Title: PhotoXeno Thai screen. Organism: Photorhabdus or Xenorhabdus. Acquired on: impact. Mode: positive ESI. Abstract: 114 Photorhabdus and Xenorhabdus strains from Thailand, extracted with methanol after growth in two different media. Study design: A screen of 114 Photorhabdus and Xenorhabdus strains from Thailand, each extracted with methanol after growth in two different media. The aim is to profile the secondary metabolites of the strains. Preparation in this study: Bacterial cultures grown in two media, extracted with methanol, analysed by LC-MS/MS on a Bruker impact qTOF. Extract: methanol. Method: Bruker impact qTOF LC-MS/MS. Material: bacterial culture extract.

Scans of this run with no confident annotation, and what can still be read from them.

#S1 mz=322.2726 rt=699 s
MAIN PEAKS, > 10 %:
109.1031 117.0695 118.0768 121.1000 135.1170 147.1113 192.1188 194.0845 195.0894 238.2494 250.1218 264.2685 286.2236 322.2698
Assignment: The ion is C18H37NNaO2+. This ion alone may not settle the call. Some main peaks are unassigned, so the spectrum may be mixed.

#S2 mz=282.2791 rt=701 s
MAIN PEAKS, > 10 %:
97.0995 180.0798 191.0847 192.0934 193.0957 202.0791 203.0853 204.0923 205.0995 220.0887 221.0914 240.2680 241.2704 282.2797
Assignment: Ion formula probably C18H36NO+. This scan alone may not settle the call. Some main peaks are unassigned, so the spectrum may be mixed.

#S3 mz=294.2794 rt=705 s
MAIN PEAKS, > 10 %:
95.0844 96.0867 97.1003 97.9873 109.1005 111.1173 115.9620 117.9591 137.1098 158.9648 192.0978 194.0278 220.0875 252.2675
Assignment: Ion formula probably C19H36NO+.

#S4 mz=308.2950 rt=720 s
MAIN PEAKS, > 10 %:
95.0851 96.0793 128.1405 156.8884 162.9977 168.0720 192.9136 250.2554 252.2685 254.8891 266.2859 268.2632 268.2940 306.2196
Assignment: Mass differences fit C2H2O to 266.2859. No confident formula. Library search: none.

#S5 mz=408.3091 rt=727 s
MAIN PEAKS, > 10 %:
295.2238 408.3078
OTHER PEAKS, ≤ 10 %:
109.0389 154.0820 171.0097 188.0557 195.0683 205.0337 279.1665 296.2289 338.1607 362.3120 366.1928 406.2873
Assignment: Ion formula probably C22H43NNaO4+. This ion alone may not settle the call.

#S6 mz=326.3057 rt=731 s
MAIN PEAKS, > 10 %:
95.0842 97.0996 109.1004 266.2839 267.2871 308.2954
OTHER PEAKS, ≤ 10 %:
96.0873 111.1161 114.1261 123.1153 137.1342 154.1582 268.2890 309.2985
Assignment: Ion formula probably C20H40NO2+.
Annotated peaks: 95.0842: C7H11+; 97.0996: C7H13+; 109.1004: C8H13+; 123.1153: C9H15+; 266.2839: C18H36N+ (loss of C2H4O2); 308.2954: C20H38NO+ (loss of H2O)

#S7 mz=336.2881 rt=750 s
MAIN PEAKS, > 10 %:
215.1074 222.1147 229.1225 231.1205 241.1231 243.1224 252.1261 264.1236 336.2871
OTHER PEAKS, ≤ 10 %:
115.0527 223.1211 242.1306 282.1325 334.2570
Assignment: The ion is C19H39NNaO2+. This ion alone may not settle the call. Some main peaks are unassigned, so the spectrum may be mixed.

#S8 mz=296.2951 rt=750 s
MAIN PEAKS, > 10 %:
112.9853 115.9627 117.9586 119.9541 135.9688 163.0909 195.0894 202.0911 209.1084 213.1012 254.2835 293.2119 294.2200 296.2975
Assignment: Mass differences fit C2H2O to 254.2835. No confident formula. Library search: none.

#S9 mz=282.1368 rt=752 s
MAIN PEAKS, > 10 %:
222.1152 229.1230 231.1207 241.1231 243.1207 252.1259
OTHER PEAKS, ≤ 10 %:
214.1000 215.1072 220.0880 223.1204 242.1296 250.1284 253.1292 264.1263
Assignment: Mass differences fit CH2O to 252.1259, C2H4O2 to 222.1152. No confident formula. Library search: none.

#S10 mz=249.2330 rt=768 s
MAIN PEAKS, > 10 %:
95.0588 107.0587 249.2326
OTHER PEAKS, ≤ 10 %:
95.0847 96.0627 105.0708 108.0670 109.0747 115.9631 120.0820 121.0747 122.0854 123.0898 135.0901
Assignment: Candidate ion formulas, none certain: C16H29N2+ (77% of fragment height). The first would be C16H28N2 as [M+H]+. Assuming C16H29N2+: assigned ions: 121.0747 C7H9N2+, 109.0747 C6H9N2+, 107.0587 C6H7N2+, 95.0588 C5H7N2+. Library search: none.

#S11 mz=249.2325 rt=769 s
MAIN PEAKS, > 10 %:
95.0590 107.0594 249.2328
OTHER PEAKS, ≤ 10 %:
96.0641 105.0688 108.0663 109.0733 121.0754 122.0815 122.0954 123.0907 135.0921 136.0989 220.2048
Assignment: Candidate ion formulas, none certain: C16H29N2+ (81% of fragment height). The first would be C16H28N2 as [M+H]+. Assuming C16H29N2+: assigned ions: 121.0754 C7H9N2+, 107.0594 C6H7N2+, 95.0590 C5H7N2+. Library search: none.

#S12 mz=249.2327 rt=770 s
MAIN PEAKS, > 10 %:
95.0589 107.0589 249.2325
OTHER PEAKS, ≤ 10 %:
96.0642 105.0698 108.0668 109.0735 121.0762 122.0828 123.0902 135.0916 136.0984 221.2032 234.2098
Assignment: Candidate ion formulas, none certain: C16H29N2+ (90% of fragment height). The first would be C16H28N2 as [M+H]+. Assuming C16H29N2+: assigned ions: 107.0589 C6H7N2+, 95.0589 C5H7N2+. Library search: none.

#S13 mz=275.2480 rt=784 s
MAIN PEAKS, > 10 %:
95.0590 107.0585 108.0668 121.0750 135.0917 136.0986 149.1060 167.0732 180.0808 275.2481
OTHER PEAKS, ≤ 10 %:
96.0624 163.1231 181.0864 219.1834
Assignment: Ion formula probably C18H31N2+.
Annotated peaks: 95.0590: C5H7N2+; 107.0585: C6H7N2+; 121.0750: C7H9N2+; 135.0917: C8H11N2+; 149.1060: C9H13N2+; 163.1231: C10H15N2+; 219.1834: C14H23N2+ (loss of C4H8); 275.2481: C18H31N2+ (precursor)

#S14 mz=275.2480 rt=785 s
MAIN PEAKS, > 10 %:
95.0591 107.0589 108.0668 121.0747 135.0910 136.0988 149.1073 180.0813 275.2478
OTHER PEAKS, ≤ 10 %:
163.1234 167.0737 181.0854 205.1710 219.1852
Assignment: Ion formula probably C18H31N2+.
Annotated peaks: 95.0591: C5H7N2+; 107.0589: C6H7N2+; 121.0747: C7H9N2+; 135.0910: C8H11N2+; 149.1073: C9H13N2+; 163.1234: C10H15N2+; 205.1710: C13H21N2+ (loss of C5H10); 219.1852: C14H23N2+ (loss of C4H8); 275.2478: C18H31N2+ (precursor)

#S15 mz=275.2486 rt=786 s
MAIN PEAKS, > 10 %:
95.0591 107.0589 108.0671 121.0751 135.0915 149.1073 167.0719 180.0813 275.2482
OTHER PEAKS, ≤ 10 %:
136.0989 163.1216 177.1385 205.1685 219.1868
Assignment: Ion formula probably C18H31N2+.
Annotated peaks: 95.0591: C5H7N2+; 107.0589: C6H7N2+; 121.0751: C7H9N2+; 135.0915: C8H11N2+; 149.1073: C9H13N2+; 163.1216: C10H15N2+; 177.1385: C11H17N2+ (loss of C7H14); 205.1685: C13H21N2+ (loss of C5H10); 219.1868: C14H23N2+ (loss of C4H8); 275.2482: C18H31N2+ (precursor)
